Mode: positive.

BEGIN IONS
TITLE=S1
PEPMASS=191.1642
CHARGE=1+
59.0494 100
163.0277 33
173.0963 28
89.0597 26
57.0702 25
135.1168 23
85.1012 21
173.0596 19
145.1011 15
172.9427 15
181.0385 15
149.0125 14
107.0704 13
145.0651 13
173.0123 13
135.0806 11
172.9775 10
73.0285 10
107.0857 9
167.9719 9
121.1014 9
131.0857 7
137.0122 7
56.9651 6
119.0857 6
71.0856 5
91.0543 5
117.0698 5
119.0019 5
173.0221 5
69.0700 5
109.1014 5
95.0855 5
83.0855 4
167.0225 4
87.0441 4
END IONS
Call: C10H23O3+; most likely C10H22O3 as [M+H]+. No structure assigned. Retention time: 403 s.

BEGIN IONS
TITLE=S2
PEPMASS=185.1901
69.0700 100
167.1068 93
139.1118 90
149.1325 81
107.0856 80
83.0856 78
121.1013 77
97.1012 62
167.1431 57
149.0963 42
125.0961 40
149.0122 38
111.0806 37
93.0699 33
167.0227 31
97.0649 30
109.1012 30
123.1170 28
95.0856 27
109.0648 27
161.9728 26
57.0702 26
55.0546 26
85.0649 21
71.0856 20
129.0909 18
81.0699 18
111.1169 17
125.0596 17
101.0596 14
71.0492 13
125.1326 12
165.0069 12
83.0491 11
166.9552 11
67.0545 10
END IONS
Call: C12H25O+; most likely C12H24O as [M+H]+. No structure assigned. Retention time: 394 s.

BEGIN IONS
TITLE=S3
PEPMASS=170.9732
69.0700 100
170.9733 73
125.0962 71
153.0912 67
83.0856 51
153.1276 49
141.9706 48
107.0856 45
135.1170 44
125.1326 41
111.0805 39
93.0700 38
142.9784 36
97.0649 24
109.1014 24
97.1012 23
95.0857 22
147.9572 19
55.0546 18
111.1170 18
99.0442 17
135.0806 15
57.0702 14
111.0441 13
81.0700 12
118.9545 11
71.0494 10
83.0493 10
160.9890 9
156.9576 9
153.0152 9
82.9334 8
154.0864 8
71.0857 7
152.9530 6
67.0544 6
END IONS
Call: Neutral losses: CO to 142.9784. Retention time: 397 s.

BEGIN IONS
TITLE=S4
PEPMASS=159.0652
95.0856 100
159.0653 87 C7H11O4+ (precursor)
89.0597 58 C4H9O2+
141.0911 46
113.0961 43
81.0700 41 C6H9+
57.0338 37 C3H5O+
103.0754 28 C5H11O2+
123.0805 24
99.0441 23 C5H7O2+
71.0492 22 C4H7O+
116.9663 21
146.9616 21
131.0857 19
99.0804 19
71.0856 17 C5H11+
69.0700 16 C5H9+
57.0702 16 C4H9+
85.0649 16 C5H9O+
117.0546 15 C5H9O3+
55.0546 14 C4H7+
67.0544 13 C5H7+
113.0597 13 C6H9O2+
117.0701 13
153.9556 12
123.1169 12
128.9509 10
97.0649 10 C6H9O+
117.0911 10
141.0546 9 C7H9O3+
101.0598 9 C5H9O2+
141.1275 9
97.1012 9
85.0285 9 C4H5O2+
135.9454 9
95.0492 8 C6H7O+
END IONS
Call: Ion formula C7H11O4+; adduct and structure open. Possibly formed in the source. Estimated probability 0.99. Retention time: 402 s.

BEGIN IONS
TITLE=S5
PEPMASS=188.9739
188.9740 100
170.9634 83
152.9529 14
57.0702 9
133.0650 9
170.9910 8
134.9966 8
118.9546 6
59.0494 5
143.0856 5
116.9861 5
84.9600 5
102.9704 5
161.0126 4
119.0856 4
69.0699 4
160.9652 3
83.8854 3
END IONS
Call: Reads as inorganic or metal-containing ion. Estimated probability 0.80. Retention time: 394 s.

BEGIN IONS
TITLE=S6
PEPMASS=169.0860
107.0856 100 C8H11+
151.1119 51
123.1169 37
109.1013 29
81.0700 18 C6H9+
109.0649 17 C7H9O+
93.0700 15 C7H9+
133.1013 15
95.0856 15 C7H11+
123.0805 8 C8H11O+
151.0279 8
169.0860 7 C9H13O3+ (precursor)
67.0544 5 C5H7+
133.0173 5
111.0805 4 C7H11O+
71.0492 4 C4H7O+
105.0699 4
91.0543 3
151.0755 3
69.0701 3
151.1484 3
151.0185 3
56.9651 2
57.0702 2
79.0544 2
END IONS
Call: C9H13O3+; most likely C9H12O3 as [M+H]+. No structure assigned. Estimated probability 0.76. Retention time: 396 s.

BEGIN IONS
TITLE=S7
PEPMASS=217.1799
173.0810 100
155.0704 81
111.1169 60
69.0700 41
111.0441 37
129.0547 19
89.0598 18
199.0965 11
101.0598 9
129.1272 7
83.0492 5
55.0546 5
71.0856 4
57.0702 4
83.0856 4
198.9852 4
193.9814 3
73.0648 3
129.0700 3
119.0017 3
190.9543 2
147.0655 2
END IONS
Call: C12H25O3+; most likely C12H24O3 as [M+H]+. No structure assigned. Retention time: 403 s.

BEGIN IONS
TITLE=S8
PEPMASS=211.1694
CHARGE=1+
105.0337 100
211.1694 65 C13H23O2+ (precursor)
109.1013 30 C8H13+
95.0857 27 C7H11+
141.0911 17 C8H13O2+
193.1591 16 C13H21O+
81.0699 16 C6H9+
193.1221 15
165.0914 14
123.1169 14 C9H15+
135.1169 12 C10H15+
165.1277 10 C11H17O+
175.1482 10 C13H19+
137.0965 10 C9H13O+
127.0754 9 C7H11O2+
149.0600 9
155.1065 9 C9H15O2+
69.0700 9 C5H9+
133.1012 9 C10H13+
123.0806 8 C8H11O+
165.1640 8 C12H21+
193.0390 8
121.1012 7 C9H13+
91.0544 7 C7H7+
55.0546 7 C4H7+
93.0698 7 C7H9+
151.1483 7 C11H19+
97.1013 7 C7H13+
193.0019 6
67.0544 6 C5H7+
137.1324 6 C10H17+
109.0648 6 C7H9O+
71.0856 5 C5H11+
71.0493 5 C4H7O+
57.0702 5 C4H9+
147.9773 5
END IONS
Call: Ion formula C13H23O2+; adduct and structure open. Estimated probability 1.00. Retention time: 398 s.

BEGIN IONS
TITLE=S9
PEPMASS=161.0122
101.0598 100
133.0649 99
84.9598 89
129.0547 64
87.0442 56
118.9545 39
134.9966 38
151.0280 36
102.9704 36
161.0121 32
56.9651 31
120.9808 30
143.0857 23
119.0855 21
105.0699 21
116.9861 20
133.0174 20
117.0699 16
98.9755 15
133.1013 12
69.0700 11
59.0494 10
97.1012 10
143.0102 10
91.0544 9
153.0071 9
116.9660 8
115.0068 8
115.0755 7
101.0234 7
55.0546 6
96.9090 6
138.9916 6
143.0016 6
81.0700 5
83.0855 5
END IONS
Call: Reads as calcium adduct ion (CaC4H9O4+). Estimated probability 0.56. Retention time: 393 s.

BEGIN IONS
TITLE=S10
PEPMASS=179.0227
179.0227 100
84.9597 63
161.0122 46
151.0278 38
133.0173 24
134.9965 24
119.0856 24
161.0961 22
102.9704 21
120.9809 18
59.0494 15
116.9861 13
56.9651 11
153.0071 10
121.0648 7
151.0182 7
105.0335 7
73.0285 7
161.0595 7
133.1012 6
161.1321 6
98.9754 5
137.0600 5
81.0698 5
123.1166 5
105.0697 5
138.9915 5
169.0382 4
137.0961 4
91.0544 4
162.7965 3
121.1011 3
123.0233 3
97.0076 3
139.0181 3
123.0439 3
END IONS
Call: Reads as calcium adduct ion (CaC4H11O5+). Estimated probability 0.92. Retention time: 395 s.

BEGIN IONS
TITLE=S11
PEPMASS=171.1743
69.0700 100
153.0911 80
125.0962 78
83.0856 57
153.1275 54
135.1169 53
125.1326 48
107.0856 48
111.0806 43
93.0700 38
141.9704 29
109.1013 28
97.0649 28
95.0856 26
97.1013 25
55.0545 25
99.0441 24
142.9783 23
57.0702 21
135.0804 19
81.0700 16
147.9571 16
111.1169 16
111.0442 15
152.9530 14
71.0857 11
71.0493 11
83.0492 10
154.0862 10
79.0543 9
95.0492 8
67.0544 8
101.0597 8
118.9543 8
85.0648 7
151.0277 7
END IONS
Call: C11H23O+; most likely C11H22O as [M+H]+. No structure assigned. Retention time: 393 s.

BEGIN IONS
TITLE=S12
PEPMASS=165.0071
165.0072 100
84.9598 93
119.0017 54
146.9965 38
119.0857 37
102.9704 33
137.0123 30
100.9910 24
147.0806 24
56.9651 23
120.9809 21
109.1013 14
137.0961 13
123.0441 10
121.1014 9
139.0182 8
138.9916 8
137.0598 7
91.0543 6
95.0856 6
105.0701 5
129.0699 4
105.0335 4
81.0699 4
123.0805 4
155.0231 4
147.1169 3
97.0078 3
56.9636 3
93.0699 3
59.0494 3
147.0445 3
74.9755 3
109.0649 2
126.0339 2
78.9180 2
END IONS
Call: Reads as calcium adduct ion (CaC3H9O5+). Estimated probability 0.71. Retention time: 395 s.

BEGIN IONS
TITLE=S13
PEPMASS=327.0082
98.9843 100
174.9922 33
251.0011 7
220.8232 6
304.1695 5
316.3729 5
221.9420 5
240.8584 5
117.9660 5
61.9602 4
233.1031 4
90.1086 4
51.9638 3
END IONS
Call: Tentative composition C9H19Cl3O4P+. This spectrum alone may not be enough to confirm it. Estimated probability 0.82. Retention time: 396 s.

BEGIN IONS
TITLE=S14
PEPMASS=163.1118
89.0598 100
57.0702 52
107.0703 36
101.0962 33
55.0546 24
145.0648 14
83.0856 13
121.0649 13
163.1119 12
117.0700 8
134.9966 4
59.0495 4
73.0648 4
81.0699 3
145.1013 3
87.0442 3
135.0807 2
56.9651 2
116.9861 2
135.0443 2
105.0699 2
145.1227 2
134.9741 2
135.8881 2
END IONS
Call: Ion formula C11H15O+; adduct and structure open. Retention time: 401 s.

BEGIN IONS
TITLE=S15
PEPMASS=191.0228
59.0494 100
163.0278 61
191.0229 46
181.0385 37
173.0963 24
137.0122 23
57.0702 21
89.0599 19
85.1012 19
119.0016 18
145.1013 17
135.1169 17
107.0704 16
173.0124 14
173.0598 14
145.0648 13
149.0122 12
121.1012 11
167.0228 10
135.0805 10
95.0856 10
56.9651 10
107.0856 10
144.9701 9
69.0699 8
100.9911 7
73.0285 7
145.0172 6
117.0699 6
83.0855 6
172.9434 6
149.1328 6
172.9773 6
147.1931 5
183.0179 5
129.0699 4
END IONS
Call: Reads as calcium adduct ion (CaC5H11O5+). Estimated probability 0.56. Retention time: 396 s.

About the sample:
MS platform: Q Exactive HF
Method: positive mode LC-MS/MS, Q Exactive HF
Run type: blank
Study: DOM Interlab-LCMS 2021 - Lab24
